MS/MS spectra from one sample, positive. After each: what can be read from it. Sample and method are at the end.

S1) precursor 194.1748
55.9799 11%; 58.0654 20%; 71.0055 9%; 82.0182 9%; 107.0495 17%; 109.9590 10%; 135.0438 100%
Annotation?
Unknown. The spectrum may be mixed. Eluted at 7.5 min. Energy setting: 40.

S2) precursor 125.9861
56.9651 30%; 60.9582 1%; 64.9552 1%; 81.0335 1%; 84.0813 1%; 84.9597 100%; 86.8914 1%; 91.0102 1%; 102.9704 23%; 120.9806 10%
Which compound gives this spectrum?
Probably not a sample metabolite as such: calcium adduct ion, CaC3H4NO2+. (p = 0.65). Eluted at 7.3 min. Energy setting: 40.

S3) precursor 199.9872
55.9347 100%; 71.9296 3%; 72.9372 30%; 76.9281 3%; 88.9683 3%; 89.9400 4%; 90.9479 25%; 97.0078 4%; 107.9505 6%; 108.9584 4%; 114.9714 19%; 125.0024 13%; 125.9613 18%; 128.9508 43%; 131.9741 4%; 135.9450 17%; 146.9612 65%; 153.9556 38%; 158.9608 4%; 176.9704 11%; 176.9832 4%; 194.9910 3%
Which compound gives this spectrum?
Reads as inorganic or metal-containing ion. (p = 0.80). Eluted at 7.5 min. Energy setting: 40.

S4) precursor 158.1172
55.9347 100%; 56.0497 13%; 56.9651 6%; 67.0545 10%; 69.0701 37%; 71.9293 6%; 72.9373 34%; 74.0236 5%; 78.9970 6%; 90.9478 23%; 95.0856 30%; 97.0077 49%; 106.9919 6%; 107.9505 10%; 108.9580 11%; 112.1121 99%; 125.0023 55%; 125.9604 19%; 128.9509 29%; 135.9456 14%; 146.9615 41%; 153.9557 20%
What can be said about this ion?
Composition C8H16NO2+; not identified further. This scan alone may not settle the call. Some main peaks are unassigned, so the spectrum may be mixed. Eluted at 7.3 min. Energy setting: 40.

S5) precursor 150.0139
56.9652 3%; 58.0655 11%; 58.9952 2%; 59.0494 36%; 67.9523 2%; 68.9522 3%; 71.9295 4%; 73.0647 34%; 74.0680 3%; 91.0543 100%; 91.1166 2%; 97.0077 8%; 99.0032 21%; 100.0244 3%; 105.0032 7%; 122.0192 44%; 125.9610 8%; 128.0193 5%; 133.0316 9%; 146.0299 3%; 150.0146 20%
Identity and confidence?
Losses from the precursor: CO to 122.0192. The spectrum may be mixed. Eluted at 7.4 min. Energy setting: 40.

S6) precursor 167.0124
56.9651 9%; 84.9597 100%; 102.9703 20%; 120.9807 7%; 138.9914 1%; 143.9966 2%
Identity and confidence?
Probably not a sample metabolite as such: calcium adduct ion, CaC5H7N2O2+. (p = 0.75). Eluted at 7.3 min. Energy setting: 40.

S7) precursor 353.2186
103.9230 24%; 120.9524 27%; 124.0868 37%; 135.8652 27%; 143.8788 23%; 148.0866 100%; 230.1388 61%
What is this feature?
No confident match or formula. Eluted at 7.3 min. Energy setting: 40.

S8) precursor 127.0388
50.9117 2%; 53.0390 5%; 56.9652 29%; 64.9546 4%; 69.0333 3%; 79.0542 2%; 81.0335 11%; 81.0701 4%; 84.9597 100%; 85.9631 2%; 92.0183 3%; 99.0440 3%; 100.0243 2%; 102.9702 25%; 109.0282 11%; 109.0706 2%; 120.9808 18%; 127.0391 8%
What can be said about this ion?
Best ion formula, uncertain: C6H7O3+. Some main peaks are unassigned, so the spectrum may be mixed. The spectrum may be mixed. Eluted at 7.3 min. Energy setting: 40.

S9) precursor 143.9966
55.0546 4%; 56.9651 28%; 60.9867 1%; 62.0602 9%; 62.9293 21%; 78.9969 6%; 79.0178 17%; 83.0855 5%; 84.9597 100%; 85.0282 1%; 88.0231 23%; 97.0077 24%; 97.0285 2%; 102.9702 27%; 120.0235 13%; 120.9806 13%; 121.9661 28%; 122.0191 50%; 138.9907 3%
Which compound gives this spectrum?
Reads as inorganic or metal-containing ion. (p = 0.80). Eluted at 7.4 min. Energy setting: 40.

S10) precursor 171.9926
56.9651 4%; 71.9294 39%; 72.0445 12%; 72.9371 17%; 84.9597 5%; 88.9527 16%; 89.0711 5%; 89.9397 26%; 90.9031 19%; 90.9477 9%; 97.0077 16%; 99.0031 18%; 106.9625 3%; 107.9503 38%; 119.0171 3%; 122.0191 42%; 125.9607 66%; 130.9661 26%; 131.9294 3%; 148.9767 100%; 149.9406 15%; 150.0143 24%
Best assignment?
Reads as inorganic or metal-containing ion. (p = 0.80). Eluted at 7.3 min. Energy setting: 40.

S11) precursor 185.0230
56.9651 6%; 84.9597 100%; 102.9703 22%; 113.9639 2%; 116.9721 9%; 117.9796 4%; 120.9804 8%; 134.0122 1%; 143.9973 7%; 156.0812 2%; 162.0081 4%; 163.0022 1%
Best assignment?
Probably not a sample metabolite as such: calcium adduct ion, CaC5H9N2O3+. (p = 0.93) The spectrum may be mixed. Eluted at 7.4 min. Energy setting: 40.

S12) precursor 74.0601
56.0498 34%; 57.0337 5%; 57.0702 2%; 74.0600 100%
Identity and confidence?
Tentatively Aminoacetone, CC(=O)CN (C3H7NO, [M+H]+). (p = 0.52). Eluted at 7.4 min. Energy setting: 40.
Candidates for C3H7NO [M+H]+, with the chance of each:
Aminoacetone, CC(=O)CN 0.52
other 0.48
Assigned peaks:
m/z 74.0600 C3H8NO+ (precursor)
m/z 57.0337 C3H5O+
m/z 56.0498 C3H6N+

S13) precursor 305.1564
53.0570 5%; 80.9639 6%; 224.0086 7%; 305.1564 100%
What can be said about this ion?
Composition C12H26NaO7+; not identified further. This ion alone may not settle the call. Eluted at 7.3 min. Energy setting: 40.

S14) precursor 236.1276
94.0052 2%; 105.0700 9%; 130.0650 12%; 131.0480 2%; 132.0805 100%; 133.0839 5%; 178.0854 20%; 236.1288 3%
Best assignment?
Tentatively 2-(3-oxobutylamino)-3-phenylpropanoic acid, CC(=O)CCNC(Cc1ccccc1)C(=O)O (C13H17NO3, [M+H]+). Likely class: Carboxylic acids and derivatives. (p = 0.52). Eluted at 7.4 min. Energy setting: 40.
Candidates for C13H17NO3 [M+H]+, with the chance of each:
2-(3-oxobutylamino)-3-phenylpropanoic acid, CC(=O)CCNC(Cc1ccccc1)C(=O)O 0.52
other 0.48
Assigned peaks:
m/z 236.1288 C13H18NO3+ (precursor)
m/z 178.0854 C10H12NO2+
m/z 132.0805 C9H10N+
m/z 130.0650 C9H8N+
m/z 105.0700 C8H9+

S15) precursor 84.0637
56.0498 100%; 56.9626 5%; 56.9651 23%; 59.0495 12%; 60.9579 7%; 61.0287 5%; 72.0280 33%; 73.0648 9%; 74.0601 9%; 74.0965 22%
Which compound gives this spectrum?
Best ion formula, uncertain: C4H7N2+. What was isolated is the M+1 isotope of that ion. (p = 0.71) The spectrum may be mixed. Eluted at 7.4 min. Energy setting: 40.

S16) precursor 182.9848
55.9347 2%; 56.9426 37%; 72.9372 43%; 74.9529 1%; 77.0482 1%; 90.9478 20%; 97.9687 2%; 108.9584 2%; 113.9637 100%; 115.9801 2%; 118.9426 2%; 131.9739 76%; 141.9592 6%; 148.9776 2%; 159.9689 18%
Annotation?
Reads as inorganic or metal-containing ion. (p = 0.80). Eluted at 7.4 min. Energy setting: 40.

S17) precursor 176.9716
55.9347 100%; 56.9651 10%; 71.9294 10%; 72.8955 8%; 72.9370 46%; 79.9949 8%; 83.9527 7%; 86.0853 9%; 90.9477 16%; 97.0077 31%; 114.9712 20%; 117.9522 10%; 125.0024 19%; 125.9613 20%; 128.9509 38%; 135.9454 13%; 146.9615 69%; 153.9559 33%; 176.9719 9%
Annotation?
Reads as inorganic or metal-containing ion. (p = 0.80). Eluted at 7.3 min. Energy setting: 40.

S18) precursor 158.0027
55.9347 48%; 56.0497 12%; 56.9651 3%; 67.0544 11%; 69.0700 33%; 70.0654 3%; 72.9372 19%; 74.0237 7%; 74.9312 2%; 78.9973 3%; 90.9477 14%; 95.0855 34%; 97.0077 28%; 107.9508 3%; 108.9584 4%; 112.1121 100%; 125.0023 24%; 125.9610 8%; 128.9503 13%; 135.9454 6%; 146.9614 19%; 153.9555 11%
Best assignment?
Reads as inorganic or metal-containing ion. This scan alone may not settle the call. (p = 0.78) The spectrum may be mixed. Eluted at 7.3 min. Energy setting: 40.

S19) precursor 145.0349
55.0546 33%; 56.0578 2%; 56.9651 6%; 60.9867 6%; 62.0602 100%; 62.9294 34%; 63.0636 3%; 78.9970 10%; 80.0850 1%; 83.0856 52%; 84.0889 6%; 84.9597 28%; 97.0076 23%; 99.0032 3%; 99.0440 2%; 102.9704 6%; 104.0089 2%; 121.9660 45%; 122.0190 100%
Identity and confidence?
Not annotated. The spectrum may be mixed. Eluted at 7.3 min. Energy setting: 40.

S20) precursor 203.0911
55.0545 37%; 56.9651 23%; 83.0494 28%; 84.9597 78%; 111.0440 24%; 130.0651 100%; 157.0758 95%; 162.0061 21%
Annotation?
Best ion formula, uncertain: C9H15O5+. This scan alone may not settle the call. Some main peaks are unassigned, so the spectrum may be mixed. Eluted at 7.2 min. Energy setting: 40.

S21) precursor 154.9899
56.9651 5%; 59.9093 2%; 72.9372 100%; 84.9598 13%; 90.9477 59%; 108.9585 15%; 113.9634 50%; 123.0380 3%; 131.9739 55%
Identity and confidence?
Reads as inorganic or metal-containing ion. (p = 0.80). Eluted at 7.4 min. Energy setting: 40.

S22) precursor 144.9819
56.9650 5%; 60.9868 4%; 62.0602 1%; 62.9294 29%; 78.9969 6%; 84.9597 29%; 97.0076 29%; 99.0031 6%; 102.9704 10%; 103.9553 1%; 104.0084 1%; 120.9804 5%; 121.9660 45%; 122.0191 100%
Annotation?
Reads as inorganic or metal-containing ion. (p = 0.80) The spectrum may be mixed. Eluted at 7.3 min. Energy setting: 40.

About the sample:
Organism or sample type: Canis lupus familiaris
Acquired on: Thermo Q Exactive Orbitrap
Material: serum
This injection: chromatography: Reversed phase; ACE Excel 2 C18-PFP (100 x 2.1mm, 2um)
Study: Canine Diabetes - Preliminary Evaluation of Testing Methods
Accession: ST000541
